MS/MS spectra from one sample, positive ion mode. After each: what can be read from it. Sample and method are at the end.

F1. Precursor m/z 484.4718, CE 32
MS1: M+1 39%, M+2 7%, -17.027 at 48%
55.0544 8% "C4H7+"
57.0700 38% "C4H9+"
59.0605 8%
60.0808 57% "C3H10N+"
69.0698 48% "C5H9+"
71.0855 28% "C5H11+"
81.0697 17% "C6H9+"
83.0854 40% "C6H11+"
85.0283 100% "C4H5O2+"
85.1010 22% "C6H13+"
95.0854 35% "C7H11+"
97.1011 43% "C7H13+"
109.1011 27% "C8H13+"
111.0801 5% "C7H11O+"
111.1166 36% "C8H15+"
121.1012 8%
123.1165 26%
125.1323 21% "C9H17+"
137.1322 7% "C10H17+"
139.1481 13% "C10H19+"
143.1062 5% "C8H15O2+"
151.1480 8% "C11H19+"
153.1632 9% "C11H21+"
155.1065 5% "C9H15O2+"
157.1224 6% "C9H17O2+"
171.1375 8% "C10H19O2+"
185.1529 8% "C11H21O2+"
199.1685 6% "C12H23O2+"
213.0025 8%
213.1846 7% "C13H25O2+"
227.2006 9% "C14H27O2+"
283.2625 5% "C18H35O2+"
297.2787 6% "C19H37O2+"
311.2937 6% "C20H39O2+"
431.4235 7% "C30H55O+ (loss of 2 H2O + NH3)"
449.4345 15% "C30H57O2+ (loss of H2O + NH3)"
Result: Best ion formula, uncertain: C30H62NO3+. The call may need more than this one scan. Estimated probability 0.64. Elutes at 450 s.

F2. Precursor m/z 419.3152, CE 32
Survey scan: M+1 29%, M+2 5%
57.0700 44% "C4H9+"
71.0854 100% "C5H11+"
85.1011 61% "C6H13+"
127.1477 10% "C9H19+"
149.0231 45% "C8H5O3+"
300.9943 4%
Result: Likely formula C26H42O4 ([M+H]+, ion C26H43O4+). Class: Benzene and substituted derivatives. Estimated probability 0.96. Elutes at 451 s.
Candidates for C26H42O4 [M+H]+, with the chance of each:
Diisononyl phthalate, CC(C)CCCCCCOC(=O)c1ccccc1C(=O)OCCCCCCC(C)C (0.30)
Bis(3,5,5-trimethylhexyl) phthalate, CC(CCOC(=O)c1ccccc1C(=O)OCCC(C)CC(C)(C)C)CC(C)(C)C (0.05)
bis(2,4-dimethylheptyl) benzene-1,2-dicarboxylate, CCCC(C)CC(C)COC(=O)c1ccccc1C(=O)OCC(C)CC(C)CCC (0.03)
not listed (0.62)

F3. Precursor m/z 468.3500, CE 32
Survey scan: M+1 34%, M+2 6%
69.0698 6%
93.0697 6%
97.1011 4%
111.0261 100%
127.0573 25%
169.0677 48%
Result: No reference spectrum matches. Ranked ion formulas (unconfirmed): C27H50NO3S+ (score 0.80, explains 95%). If right, neutral C27H49NO3S, [M+H]+. Assuming C27H50NO3S+: assigned ions: 169.0677 C9H13OS+, 127.0573 C7H11S+, 111.0261 C6H7S+, 97.1011 C7H13+, 93.0697 C7H9+, 69.0698 C5H9+. Elutes at 451 s.

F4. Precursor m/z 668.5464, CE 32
55.0544 33% "C4H7+"
57.0700 37% "C4H9+"
67.0542 62% "C5H7+"
69.0698 72% "C5H9+"
71.0854 50% "C5H11+"
79.0541 32% "C6H7+"
81.0698 87% "C6H9+"
83.0489 22% "C5H7O+"
83.0854 64% "C6H11+"
93.0697 39% "C7H9+"
95.0491 42% "C6H7O+"
95.0854 80% "C7H11+"
97.0647 27% "C6H9O+"
97.1011 47% "C7H13+"
99.0804 26% "C6H11O+"
105.0698 25% "C8H9+"
107.0854 53% "C8H11+"
109.0646 36% "C7H9O+"
109.1010 88% "C8H13+"
111.1166 26% "C8H15+"
119.0853 23% "C9H11+"
121.1009 39%
123.0803 31%
123.1166 100%
125.0959 28% "C8H13O+"
135.1168 21% "C10H15+"
151.1478 21% "C11H19+"
227.1273 84% "C12H19O4+"
277.2155 30% "C18H29O2+"
339.2885 81% "C21H39O3+"
351.2523 61% "C21H35O4+"
437.3611 25% "C27H49O4+"
509.3840 20% "C30H53O6+"
615.4959 77% "C39H67O5+ (loss of 2 H2O + NH3)"
633.5223 25%
668.5466 20% "C39H74NO7+ (precursor)"
Result: Best ion formula, uncertain: C39H74NO7+. The spectrum may be mixed. Elutes at 452 s.

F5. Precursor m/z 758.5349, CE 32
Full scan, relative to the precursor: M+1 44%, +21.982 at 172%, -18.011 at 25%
60.0808 4% "C3H10N+"
86.0963 20% "C5H12N+"
124.9995 12% "C2H6O4P+"
184.0728 100% "C5H15NO4P+"
740.5226 21% "C41H75NO8P+ (loss of H2O)"
758.5435 7%
Result: Best ion formula, uncertain: C41H77NO9P+. Estimated probability 0.68. Elutes at 455 s.

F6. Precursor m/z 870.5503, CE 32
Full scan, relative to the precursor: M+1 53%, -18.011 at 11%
86.0962 21% "C5H12N+"
124.9995 12% "C2H6O4P+"
184.0728 100% "C5H15NO4P+"
580.3601 16% "C28H55NO9P+"
626.3660 10% "C29H57NO11P+"
870.5504 12% "C46H81NO12P+ (precursor)"
Result: Best ion formula, uncertain: C46H81NO12P+. Estimated probability 0.76. Elutes at 456 s.
Candidates, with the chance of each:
CCCCCC(O)C=CC1C(=O)CC(O)C1CCCCCCC(=O)OC(COC(=O)CCCCCCCCc1oc(CCC)c(C)c1C)COP(=O)(O)OCC[N+](C)(C)C as [M+H]+ (0.15)
CCCCCC(O)C=CC1C(=O)CC(O)C1CCCCCCC(=O)OCC(COP(=O)(O)OCC[N+](C)(C)C)OC(=O)CCCCCCCCc1oc(CCC)c(C)c1C as [M+H]+ (0.08)
CCC=CCC(C=CC1C2CC(OO2)C1CC=CCCCC(=O)OC(COC(=O)CCCCCCCC=CCCCCCCCC)COP(=O)([O-])OCC[N+](C)(C)C)OO as [M+H]+ (0.03)
not listed (0.74)

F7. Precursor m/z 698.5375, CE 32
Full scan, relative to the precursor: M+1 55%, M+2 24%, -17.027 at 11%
55.0544 17% "C4H7+"
57.0700 12% "C4H9+"
67.0542 35% "C5H7+"
69.0698 37% "C5H9+"
71.0853 10% "C5H11+"
79.0541 17% "C6H7+"
81.0698 47% "C6H9+"
83.0855 21% "C6H11+"
91.0542 17% "C7H7+"
93.0697 17% "C7H9+"
95.0491 15% "C6H7O+"
95.0854 41% "C7H11+"
97.0647 11% "C6H9O+"
97.1012 12% "C7H13+"
99.0442 7% "C5H7O2+"
105.0696 12% "C8H9+"
107.0855 14% "C8H11+"
109.0646 14% "C7H9O+"
109.1010 35% "C8H13+"
111.1166 8% "C8H15+"
117.0695 8% "C9H9+"
119.0851 12% "C9H11+"
121.1007 16%
123.0802 14%
123.1167 28%
129.0697 7% "C10H9+"
131.0851 8% "C10H11+"
133.1009 12% "C10H13+"
135.1163 8% "C10H15+"
145.1009 8% "C11H13+"
184.0728 9%
291.2112 9% "C22H27+"
309.2208 15% "C22H29O+"
337.2733 100% "C21H37O3+"
383.2576 7% "C25H35O3+"
663.4936 16% "C43H67O5+ (loss of H2O + NH3)"
Result: Best ion formula, uncertain: C43H72NO6+. Elutes at 456 s.

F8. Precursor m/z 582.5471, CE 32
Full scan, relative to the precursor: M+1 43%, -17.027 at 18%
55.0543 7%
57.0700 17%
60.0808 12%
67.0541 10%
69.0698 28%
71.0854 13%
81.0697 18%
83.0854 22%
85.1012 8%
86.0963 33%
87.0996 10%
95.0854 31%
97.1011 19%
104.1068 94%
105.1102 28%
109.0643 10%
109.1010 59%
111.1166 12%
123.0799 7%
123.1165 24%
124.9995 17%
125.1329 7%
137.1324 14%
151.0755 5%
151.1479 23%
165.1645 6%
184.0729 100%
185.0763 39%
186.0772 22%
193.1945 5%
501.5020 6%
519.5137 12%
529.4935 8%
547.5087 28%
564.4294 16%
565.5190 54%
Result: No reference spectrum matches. No formula scored well. Losses from the precursor: NH3 to 565.5190, H2O + NH3 to 547.5087. By mass alone: 165.1645 C12H21+, 151.1479 C11H19+, 137.1324 C10H17+, 125.1329 C9H17+, 111.1166 C8H15+, 109.1010 C8H13+, 104.1068 C5H14NO+, 97.1011 C7H13+, 95.0854 C7H11+, 86.0963 C5H12N+, 85.1012 C6H13+, 83.0854 C6H11+, 81.0697 C6H9+, 71.0854 C5H11+, 69.0698 C5H9+, 67.0541 C5H7+, 60.0808 C3H10N+, 57.0700 C4H9+, 55.0543 C4H7+. Often a marker: 104.1068 (choline); isomers are possible. Elutes at 457 s.

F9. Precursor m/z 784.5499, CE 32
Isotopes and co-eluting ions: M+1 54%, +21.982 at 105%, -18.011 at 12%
60.0808 5% "C3H10N+"
81.0698 4% "C6H9+"
86.0963 20% "C5H12N+"
95.0854 4% "C7H11+"
124.9995 12% "C2H6O4P+"
184.0729 100% "C5H15NO4P+"
185.0763 6%
331.2621 4% "C22H35O2+"
387.2882 5% "C25H39O3+"
643.5385 16% "C38H76O5P+"
766.5364 11% "C43H77NO8P+ (loss of H2O)"
784.5522 17% "C43H79NO9P+ (precursor)"
Result: Best ion formula, uncertain: C43H79NO9P+. Class: Glycerophospholipids. Estimated probability 0.86. Elutes at 457 s.

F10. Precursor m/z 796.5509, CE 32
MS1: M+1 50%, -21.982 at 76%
60.0808 5% "C3H10N+"
86.0963 22% "C5H12N+"
124.9995 12%
184.0728 100%
313.2732 6% "C19H37O3+"
778.5356 7% "C42H78NNaO8P+ (loss of H2O)"
796.5476 20% "C42H80NNaO9P+ (precursor)"
Result: Best ion formula, uncertain: C42H80NNaO9P+. Class: Glycerophospholipids. This ion alone may not settle the call. Estimated probability 0.87. Elutes at 458 s.

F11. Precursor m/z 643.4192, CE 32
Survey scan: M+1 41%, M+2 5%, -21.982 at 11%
57.0700 2% "C4H9+"
67.0541 2% "C5H7+"
69.0696 1% "C5H9+"
71.0854 2% "C5H11+"
81.0697 2% "C6H9+"
83.0853 1% "C6H11+"
85.1009 1% "C6H13+"
91.0538 1% "C7H7+"
93.0696 1% "C7H9+"
95.0486 1% "C6H7O+"
95.0855 2% "C7H11+"
109.1011 2% "C8H13+"
123.1166 1%
133.0257 1% "C6H6NaO2+"
135.0415 1% "C6H8NaO2+"
147.0413 1% "C7H8NaO2+"
149.0570 1% "C7H10NaO2+"
177.0518 5% "C8H10NaO3+"
191.0674 2% "C9H12NaO3+"
193.0467 2% "C8H10NaO4+"
221.1146 1% "C11H18NaO3+"
263.0886 4% "C12H16NaO5+"
313.2742 2% "C19H37O3+"
314.2755 1%
351.2536 1% "C21H35O4+"
403.2841 1% "C25H39O4+"
417.2975 1%
445.2908 2% "C25H42NaO5+"
467.3710 1%
468.3743 2%
475.3024 4%
507.4029 1%
508.4078 3%
569.4161 3% "C34H58NaO5+ (loss of C2H2O3)"
590.4822 1%
643.4168 100% "C36H60NaO8+ (precursor)"
Result: Likely formula C36H60O8 ([M+Na]+, ion C36H60NaO8+). This scan alone may not settle the call. Estimated probability 0.89. Elutes at 459 s.
Candidates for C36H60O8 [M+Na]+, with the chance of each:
COC1=CC(C)=CC(C)C(O)C(C)CC(C)=CC=CC(OC)C(C(C)C(O)C(C)C2CC(OC)C(C)C(C(C)C)O2)OC1=O (0.14)
not listed (0.86)

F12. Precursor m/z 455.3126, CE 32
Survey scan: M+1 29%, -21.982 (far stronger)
57.0698 1% "C4H9+"
69.0696 1% "C5H9+"
71.0853 1% "C5H11+"
83.0852 1% "C6H11+"
85.1007 1% "C6H13+"
95.0850 1% "C7H11+"
111.1167 1% "C8H15+"
175.0151 5%
315.1557 2% "C17H24NaO4+"
329.1720 1% "C18H26NaO4+"
343.0710 1%
399.1371 1%
437.4340 1%
438.4373 1%
455.3116 100% "C27H44NaO4+ (precursor)"
Result: Likely formula C27H44O4 ([M+Na]+, ion C27H44NaO4+). Class: Benzene and substituted derivatives. Estimated probability 0.75. Elutes at 459 s.
Candidates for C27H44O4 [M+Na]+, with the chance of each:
CC(C)CCCCCCCOC(=O)c1ccccc1C(=O)OCCCCCCC(C)C (0.09)
2-O-decyl 1-O-nonyl benzene-1,2-dicarboxylate, CCCCCCCCCCOC(=O)c1ccccc1C(=O)OCCCCCCCCC (0.08)
not listed (0.83)

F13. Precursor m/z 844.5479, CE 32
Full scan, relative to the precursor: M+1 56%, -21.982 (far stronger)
60.0808 4% "C3H10N+"
67.0542 5% "C5H7+"
71.0729 5%
86.0963 45% "C5H12N+"
91.0541 4% "C7H7+"
124.9995 13%
146.9816 12% "C2H5NaO4P+"
184.0728 100%
185.0763 5%
661.4803 80%
662.4824 6%
785.4729 25% "C43H71NaO9P+ (loss of C3H9N)"
826.5960 5%
844.5471 89% "C46H80NNaO9P+ (precursor)"
Result: Best ion formula, uncertain: C46H80NNaO9P+. Estimated probability 0.64. Elutes at 460 s.

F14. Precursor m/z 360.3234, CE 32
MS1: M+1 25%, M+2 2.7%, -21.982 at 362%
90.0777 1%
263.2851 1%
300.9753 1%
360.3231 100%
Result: Composition C22H43NNaO+; not identified further. This ion alone may not settle the call. Elutes at 460 s.

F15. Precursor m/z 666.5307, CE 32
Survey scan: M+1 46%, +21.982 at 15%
55.0543 27% "C4H7+"
57.0336 12% "C3H5O+"
57.0699 15% "C4H9+"
67.0541 63% "C5H7+"
69.0698 45% "C5H9+"
71.0856 23% "C5H11+"
79.0541 33% "C6H7+"
81.0698 75% "C6H9+"
83.0491 12% "C5H7O+"
83.0853 28% "C6H11+"
91.0542 20% "C7H7+"
93.0697 42% "C7H9+"
95.0490 19% "C6H7O+"
95.0853 62% "C7H11+"
97.1010 17% "C7H13+"
99.0805 12% "C6H11O+"
105.0696 20% "C8H9+"
107.0854 32% "C8H11+"
109.0646 14% "C7H9O+"
109.1010 41% "C8H13+"
119.0854 13% "C9H11+"
121.1009 28%
123.1165 29%
133.1005 14% "C10H13+"
135.1163 16% "C10H15+"
149.1324 16% "C11H17+"
165.1270 13% "C11H17O+"
293.2108 75% "C18H29O3+"
335.2590 15% "C21H35O3+"
337.2737 44% "C21H37O3+"
339.2892 45% "C21H39O3+"
367.2473 37% "C21H35O5+"
491.3703 22% "C30H51O5+"
531.4033 100%
615.4995 41%
631.4875 64%
Result: Likely formula C39H68O7 ([M+NH4]+, ion C39H72NO7+). Estimated probability 0.76. Elutes at 460 s.

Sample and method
Sample origin: Mus musculus
Mass spectrometer: Thermo Q Exactive HF hybrid Orbitrap
Material: liver
Medium: standard chow diet
Title: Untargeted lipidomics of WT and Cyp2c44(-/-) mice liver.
